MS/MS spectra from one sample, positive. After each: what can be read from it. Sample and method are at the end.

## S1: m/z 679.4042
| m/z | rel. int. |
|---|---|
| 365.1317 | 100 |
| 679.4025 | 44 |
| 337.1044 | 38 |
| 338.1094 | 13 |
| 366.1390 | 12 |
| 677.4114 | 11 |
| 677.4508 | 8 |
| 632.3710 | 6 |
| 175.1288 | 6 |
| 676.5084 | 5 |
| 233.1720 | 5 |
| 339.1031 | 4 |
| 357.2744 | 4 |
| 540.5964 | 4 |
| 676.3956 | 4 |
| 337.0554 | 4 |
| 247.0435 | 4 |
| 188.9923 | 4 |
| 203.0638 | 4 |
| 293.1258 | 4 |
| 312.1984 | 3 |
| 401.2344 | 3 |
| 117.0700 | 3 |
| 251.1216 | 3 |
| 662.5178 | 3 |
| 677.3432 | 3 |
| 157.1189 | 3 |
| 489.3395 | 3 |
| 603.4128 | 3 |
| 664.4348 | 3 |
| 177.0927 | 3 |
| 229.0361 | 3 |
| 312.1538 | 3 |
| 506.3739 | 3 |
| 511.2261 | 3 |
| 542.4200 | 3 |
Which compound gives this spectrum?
Ion formula probably C37H59O11+. A better scan would help confirm this. It comes off at 8.0 min.

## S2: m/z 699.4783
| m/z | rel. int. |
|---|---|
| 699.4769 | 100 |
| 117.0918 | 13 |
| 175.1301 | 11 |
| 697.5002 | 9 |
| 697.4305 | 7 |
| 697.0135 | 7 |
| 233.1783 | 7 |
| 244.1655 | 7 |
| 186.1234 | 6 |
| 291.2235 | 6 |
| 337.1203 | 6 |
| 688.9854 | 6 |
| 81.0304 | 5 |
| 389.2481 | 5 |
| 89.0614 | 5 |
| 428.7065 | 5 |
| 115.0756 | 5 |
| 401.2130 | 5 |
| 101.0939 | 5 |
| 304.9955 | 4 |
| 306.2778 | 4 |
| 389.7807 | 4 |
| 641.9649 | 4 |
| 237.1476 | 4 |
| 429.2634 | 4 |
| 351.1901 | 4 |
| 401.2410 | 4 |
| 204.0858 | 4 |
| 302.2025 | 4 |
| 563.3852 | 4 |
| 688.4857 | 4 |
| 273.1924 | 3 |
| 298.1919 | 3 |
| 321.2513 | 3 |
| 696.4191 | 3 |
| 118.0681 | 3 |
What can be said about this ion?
Ion formula probably C40H68NaO8+. This ion alone may not settle the call. It comes off at 8.0 min.

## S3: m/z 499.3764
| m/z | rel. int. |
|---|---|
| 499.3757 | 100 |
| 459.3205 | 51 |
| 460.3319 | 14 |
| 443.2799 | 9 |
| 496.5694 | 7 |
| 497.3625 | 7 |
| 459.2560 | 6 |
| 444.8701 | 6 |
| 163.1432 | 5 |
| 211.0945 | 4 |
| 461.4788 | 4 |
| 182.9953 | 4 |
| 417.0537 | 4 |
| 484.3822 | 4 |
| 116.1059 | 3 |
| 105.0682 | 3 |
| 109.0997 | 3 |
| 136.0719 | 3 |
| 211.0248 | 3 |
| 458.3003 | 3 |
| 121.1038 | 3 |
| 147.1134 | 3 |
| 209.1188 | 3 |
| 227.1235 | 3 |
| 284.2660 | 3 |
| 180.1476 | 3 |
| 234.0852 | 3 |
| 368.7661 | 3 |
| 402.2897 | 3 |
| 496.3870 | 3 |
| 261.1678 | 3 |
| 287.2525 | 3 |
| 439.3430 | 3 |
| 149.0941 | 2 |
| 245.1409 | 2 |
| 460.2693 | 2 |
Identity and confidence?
Ion formula probably C30H52NaO4+. A better scan would help confirm this. It comes off at 8.0 min.

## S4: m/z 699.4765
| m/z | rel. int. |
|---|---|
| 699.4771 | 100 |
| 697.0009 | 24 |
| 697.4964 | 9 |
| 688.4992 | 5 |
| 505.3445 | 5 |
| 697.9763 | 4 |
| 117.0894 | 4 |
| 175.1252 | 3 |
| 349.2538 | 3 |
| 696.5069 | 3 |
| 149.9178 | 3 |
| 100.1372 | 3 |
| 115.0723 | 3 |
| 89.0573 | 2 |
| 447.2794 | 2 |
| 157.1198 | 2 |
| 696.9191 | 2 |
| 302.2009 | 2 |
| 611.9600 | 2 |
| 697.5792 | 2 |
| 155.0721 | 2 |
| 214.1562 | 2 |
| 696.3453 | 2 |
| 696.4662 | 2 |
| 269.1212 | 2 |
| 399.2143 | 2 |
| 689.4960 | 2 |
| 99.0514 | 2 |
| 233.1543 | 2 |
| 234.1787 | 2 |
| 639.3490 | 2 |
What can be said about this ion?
Ion formula probably C40H68NaO8+. This ion alone may not settle the call. It comes off at 8.0 min.

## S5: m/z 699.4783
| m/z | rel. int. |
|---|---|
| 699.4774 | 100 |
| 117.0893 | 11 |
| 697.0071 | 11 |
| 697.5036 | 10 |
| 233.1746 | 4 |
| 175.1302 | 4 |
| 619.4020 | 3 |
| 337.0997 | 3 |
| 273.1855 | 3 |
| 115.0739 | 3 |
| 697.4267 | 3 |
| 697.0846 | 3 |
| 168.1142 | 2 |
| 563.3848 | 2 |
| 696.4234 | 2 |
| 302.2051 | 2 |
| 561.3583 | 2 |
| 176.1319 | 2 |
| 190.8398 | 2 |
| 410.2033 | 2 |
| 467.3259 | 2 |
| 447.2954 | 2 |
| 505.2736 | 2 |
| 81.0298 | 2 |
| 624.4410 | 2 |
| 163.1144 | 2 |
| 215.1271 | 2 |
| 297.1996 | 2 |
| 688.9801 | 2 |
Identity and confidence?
Ion formula probably C40H68NaO8+. This ion alone may not settle the call. It comes off at 8.0 min.

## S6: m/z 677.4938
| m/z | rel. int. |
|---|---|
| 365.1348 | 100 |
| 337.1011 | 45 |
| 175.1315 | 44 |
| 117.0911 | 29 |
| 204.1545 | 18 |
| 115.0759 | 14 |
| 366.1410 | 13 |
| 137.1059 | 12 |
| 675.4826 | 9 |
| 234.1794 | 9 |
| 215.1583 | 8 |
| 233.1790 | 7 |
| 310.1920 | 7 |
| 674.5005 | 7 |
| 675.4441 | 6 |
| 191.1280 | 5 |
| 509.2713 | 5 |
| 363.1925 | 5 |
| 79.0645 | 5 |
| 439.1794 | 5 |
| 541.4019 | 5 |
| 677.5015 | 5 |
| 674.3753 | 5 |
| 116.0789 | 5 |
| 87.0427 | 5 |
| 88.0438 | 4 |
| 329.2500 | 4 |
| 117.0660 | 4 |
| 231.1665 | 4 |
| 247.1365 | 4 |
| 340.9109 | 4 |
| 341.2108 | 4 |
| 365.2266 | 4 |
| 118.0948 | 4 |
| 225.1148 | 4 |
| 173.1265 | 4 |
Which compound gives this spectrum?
Ion formula probably C40H69O8+. A better scan would help confirm this. It comes off at 8.0 min.

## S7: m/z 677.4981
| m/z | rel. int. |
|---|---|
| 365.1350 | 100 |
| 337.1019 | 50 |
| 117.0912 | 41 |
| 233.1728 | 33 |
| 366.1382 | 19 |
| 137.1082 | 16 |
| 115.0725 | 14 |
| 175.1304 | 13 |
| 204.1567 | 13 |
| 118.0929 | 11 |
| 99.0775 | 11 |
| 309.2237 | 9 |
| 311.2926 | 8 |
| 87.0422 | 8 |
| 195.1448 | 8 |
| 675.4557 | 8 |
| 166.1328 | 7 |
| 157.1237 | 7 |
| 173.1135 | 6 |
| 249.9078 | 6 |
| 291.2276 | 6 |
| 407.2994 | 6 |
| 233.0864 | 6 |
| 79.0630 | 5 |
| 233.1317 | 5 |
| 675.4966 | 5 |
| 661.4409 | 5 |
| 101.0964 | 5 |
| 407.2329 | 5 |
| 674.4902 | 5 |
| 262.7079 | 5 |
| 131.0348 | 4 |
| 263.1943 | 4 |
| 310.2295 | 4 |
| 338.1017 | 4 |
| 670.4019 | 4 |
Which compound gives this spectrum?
Ion formula probably C40H69O8+. It comes off at 8.0 min.

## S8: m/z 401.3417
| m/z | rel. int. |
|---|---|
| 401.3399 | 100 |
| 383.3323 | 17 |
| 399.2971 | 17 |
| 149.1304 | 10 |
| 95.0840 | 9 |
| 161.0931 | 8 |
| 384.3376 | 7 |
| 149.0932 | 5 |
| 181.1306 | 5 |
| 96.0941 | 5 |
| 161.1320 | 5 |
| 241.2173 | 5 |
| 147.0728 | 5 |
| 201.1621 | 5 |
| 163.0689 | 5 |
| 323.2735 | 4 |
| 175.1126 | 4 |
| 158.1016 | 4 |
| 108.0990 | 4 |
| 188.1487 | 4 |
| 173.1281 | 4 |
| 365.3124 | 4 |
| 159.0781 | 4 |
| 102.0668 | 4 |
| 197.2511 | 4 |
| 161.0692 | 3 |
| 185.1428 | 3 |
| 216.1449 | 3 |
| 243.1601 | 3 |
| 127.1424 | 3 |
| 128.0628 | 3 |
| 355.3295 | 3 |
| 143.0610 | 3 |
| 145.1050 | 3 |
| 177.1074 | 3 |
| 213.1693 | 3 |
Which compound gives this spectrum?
The ion is C27H45O2+. It comes off at 8.1 min.

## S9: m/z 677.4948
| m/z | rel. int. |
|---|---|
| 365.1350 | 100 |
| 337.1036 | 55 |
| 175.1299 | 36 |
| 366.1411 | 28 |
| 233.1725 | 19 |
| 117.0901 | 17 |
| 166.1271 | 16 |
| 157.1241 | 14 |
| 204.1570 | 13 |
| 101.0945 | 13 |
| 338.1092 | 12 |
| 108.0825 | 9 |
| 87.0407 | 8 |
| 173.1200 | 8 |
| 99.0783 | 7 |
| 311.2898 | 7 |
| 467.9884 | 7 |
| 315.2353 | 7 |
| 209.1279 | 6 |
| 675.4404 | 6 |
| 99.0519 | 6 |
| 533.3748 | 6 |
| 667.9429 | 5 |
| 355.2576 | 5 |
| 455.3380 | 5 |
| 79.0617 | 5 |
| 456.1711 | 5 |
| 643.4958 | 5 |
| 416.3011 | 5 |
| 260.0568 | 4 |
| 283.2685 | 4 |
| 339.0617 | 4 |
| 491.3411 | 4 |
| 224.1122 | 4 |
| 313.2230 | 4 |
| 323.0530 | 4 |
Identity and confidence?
Ion formula probably C40H69O8+. A better scan would help confirm this. It comes off at 8.1 min.

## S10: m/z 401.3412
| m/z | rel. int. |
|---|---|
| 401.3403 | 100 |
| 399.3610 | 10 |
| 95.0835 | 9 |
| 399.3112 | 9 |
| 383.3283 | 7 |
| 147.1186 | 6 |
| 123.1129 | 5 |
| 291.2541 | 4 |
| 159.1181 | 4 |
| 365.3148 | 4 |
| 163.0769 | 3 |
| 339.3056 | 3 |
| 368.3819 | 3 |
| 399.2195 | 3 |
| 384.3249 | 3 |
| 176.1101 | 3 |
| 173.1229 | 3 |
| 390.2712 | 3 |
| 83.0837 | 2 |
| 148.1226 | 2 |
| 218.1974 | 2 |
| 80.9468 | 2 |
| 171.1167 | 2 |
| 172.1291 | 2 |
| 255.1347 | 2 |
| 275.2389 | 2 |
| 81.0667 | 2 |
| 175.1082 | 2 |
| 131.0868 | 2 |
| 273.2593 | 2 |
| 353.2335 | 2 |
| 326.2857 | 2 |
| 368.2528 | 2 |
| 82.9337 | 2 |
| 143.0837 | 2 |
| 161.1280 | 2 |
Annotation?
Ion formula probably C27H45O2+. It comes off at 8.1 min.

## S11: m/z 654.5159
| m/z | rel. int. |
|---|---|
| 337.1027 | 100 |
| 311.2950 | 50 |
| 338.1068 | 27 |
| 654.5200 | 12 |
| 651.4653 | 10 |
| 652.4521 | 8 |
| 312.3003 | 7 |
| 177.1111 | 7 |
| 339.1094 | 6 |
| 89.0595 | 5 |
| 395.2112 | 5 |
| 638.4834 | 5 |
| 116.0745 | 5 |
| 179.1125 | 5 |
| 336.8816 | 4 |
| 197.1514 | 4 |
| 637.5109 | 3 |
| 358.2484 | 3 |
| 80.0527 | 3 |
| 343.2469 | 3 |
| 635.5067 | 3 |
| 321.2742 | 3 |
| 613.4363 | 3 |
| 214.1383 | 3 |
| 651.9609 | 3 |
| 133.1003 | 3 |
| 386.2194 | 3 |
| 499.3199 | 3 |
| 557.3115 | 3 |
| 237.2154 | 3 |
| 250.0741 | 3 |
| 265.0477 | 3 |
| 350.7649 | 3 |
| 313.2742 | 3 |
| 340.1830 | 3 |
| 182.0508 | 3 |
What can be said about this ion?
Ion formula probably C34H72NO10+. It comes off at 8.1 min.

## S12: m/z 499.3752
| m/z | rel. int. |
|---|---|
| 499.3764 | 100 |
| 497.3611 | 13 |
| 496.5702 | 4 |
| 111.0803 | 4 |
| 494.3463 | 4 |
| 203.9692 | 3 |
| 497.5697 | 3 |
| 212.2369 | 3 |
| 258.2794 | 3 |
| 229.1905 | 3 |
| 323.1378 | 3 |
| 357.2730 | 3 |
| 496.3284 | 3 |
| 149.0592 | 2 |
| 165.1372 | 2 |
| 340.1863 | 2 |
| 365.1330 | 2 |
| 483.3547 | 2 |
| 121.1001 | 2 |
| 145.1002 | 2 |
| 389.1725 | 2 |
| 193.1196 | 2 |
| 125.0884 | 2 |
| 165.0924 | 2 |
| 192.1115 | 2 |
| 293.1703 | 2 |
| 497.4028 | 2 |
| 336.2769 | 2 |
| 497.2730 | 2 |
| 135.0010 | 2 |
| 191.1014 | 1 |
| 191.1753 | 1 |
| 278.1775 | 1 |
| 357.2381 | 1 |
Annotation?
Ion formula probably C30H52NaO4+. It comes off at 8.1 min.

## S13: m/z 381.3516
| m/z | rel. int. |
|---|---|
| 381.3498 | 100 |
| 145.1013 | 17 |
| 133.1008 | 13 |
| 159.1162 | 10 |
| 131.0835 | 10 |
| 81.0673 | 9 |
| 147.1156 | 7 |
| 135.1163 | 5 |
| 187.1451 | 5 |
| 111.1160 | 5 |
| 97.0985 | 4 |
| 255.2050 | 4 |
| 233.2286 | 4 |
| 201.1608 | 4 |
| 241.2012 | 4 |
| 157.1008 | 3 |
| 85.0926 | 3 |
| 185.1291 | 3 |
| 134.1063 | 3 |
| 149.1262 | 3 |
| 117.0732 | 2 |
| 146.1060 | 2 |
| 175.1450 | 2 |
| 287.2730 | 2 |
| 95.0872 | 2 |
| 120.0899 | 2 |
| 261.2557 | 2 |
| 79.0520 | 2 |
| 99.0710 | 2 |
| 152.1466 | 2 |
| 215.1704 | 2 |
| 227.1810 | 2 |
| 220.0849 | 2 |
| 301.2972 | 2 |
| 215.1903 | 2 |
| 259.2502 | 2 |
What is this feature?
Ion formula probably C28H45+. It comes off at 8.1 min.
Annotated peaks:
381.3498 C28H45+ precursor
287.2730 C21H35+
261.2557 C19H33+
201.1608 C15H21+
159.1162 C12H15+
157.1008 C12H13+
147.1156 C11H15+
145.1013 C11H13+
135.1163 C10H15+
133.1008 C10H13+
131.0835 C10H11+
111.1160 C8H15+
Chance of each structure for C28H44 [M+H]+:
C=C(CCC(C)C1CCC2C3CC=C4C=CCCC4(C)C3CCC12C)C(C)C: 21%
CC(C)C(C)CCC(C)C1CCC2C3C=CC4=CC=CCC4(C)C3CCC12C: 7%
something else: 72%

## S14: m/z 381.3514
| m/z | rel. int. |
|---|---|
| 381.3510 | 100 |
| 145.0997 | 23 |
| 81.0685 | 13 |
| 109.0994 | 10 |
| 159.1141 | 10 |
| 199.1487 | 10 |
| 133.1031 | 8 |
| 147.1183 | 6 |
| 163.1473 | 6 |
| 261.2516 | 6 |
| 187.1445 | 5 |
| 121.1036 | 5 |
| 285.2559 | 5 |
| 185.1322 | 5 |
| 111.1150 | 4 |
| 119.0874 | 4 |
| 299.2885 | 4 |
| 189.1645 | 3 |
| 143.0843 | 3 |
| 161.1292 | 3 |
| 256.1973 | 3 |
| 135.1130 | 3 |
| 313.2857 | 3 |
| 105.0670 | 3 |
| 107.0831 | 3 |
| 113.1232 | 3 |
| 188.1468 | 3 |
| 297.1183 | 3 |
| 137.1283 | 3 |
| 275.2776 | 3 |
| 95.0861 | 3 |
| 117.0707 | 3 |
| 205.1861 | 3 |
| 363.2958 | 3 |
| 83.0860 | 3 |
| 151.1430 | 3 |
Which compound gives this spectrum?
Ion formula probably C28H45+. A better scan would help confirm this. It comes off at 8.1 min.

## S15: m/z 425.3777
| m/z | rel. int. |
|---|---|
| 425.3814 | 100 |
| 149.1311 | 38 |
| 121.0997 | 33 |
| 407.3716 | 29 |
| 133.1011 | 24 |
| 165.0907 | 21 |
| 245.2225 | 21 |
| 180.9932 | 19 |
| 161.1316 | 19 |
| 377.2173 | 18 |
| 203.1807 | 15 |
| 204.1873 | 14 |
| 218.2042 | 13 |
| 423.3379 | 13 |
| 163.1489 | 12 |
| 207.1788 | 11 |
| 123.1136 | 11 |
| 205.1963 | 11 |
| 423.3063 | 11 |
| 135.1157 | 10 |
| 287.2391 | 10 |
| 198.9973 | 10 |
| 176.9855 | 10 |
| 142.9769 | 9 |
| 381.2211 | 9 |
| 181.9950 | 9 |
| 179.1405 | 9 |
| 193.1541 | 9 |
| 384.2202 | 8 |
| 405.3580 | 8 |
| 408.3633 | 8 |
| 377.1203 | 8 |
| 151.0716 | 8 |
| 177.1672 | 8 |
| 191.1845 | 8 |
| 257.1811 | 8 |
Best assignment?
Small ions: 161.1316 C12H17+, 149.1311 C11H17+, 135.1157 C10H15+, 133.1011 C10H13+. It comes off at 8.1 min.

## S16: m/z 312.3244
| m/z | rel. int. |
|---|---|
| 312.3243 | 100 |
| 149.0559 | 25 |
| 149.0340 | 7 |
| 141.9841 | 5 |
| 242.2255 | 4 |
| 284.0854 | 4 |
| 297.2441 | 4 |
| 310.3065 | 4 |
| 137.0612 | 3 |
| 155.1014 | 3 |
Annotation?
Ion formula probably C20H42NO+. A better scan would help confirm this. It comes off at 8.2 min.

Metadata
Organism or sample type: Homo sapiens
Acquired on: maXis
Material: feces
Title: Danone fermentation study
MassIVE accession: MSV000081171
